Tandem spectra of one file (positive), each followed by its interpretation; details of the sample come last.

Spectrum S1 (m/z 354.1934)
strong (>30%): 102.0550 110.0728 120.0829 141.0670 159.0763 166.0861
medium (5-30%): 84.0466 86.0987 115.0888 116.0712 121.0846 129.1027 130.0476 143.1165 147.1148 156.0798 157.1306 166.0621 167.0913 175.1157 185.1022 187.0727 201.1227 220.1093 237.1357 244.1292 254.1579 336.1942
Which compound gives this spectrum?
Low-mass fragments fit 129.1027 C6H13N2O+, 116.0712 C5H10NO2+, 102.0550 C4H8NO2+. It comes off at 160 s.

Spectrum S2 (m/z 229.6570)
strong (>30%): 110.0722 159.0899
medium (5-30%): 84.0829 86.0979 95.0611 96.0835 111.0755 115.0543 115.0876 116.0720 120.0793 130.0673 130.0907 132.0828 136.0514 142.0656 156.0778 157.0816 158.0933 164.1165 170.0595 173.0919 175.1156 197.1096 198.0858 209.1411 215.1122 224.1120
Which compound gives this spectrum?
Unknown. It comes off at 160 s.

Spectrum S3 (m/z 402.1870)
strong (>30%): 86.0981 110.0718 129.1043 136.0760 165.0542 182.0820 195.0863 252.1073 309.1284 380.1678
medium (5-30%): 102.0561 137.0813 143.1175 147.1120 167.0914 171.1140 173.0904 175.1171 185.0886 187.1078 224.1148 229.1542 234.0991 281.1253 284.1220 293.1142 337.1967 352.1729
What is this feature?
Low-mass fragments fit 147.1120 C6H15N2O2+, 136.0760 C8H10NO+. Often a marker: 136.0760 (tyrosine immonium); isomers are possible. It comes off at 163 s.

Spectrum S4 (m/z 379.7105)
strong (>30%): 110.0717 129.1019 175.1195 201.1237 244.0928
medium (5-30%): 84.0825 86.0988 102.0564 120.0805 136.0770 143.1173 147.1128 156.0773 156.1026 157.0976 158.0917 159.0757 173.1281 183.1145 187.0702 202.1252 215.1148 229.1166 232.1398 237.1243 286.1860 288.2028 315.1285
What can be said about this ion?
Low-mass fragments fit 159.0757 C6H11N2O3+, 158.0917 C6H12N3O2+, 156.1026 C8H14NO2+, 120.0805 C8H10N+. Often a marker: 120.0805 (phenylalanine immonium); isomers are possible. It comes off at 160 s.

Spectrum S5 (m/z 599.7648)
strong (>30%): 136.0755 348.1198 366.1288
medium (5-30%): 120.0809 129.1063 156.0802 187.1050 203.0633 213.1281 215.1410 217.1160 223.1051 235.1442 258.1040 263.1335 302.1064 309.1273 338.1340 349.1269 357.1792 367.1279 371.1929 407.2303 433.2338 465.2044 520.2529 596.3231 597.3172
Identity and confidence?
Low-mass fragments fit 156.0802 C11H10N+, 120.0809 C8H10N+. It comes off at 162 s.

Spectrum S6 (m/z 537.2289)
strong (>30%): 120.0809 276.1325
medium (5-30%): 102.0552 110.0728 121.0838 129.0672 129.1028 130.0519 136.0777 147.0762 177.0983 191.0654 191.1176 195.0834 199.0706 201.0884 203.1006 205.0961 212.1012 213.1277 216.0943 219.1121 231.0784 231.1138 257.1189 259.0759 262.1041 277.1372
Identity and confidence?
Low-mass fragments fit 147.0762 C5H11N2O3+, 129.1028 C6H13N2O+, 120.0809 C8H10N+, 102.0552 C4H8NO2+. Often a marker: 120.0809 (phenylalanine immonium); isomers are possible. It comes off at 163 s.

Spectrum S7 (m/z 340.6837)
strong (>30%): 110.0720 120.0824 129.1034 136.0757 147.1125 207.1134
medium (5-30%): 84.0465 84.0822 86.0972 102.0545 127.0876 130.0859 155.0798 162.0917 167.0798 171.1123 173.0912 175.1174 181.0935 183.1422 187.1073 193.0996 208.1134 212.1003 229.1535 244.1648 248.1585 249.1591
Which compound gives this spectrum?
Low-mass fragments fit 102.0545 C4H8NO2+, 86.0972 C5H12N+. Often a marker: 86.0972 (leucine or isoleucine immonium); isomers are possible. It comes off at 160 s.

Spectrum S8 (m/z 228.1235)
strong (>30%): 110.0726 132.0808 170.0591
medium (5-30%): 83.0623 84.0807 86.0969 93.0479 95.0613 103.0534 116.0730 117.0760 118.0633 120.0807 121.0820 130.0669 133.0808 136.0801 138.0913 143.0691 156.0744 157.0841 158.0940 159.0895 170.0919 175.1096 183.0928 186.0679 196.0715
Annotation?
Low-mass fragments fit 120.0807 C8H10N+, 95.0613 C5H7N2+, 86.0969 C5H12N+, 84.0807 C5H10N+. Often a marker: 86.0969 (leucine or isoleucine immonium); isomers are possible. It comes off at 162 s.

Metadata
Source: Mus musculus
Acquired on: maXis 4G
Preparation in this study: Samples extracted with methanol-water (7:3) with sulfadimethoxine internal standard; reverse phase C18 LC-MS on a maXis qTOF, positive electrospray.
This injection: extract: methanol-water (7:3); material: ileum; treatment: glycocholic acid gavage
Project: Bile acids gavage experiment
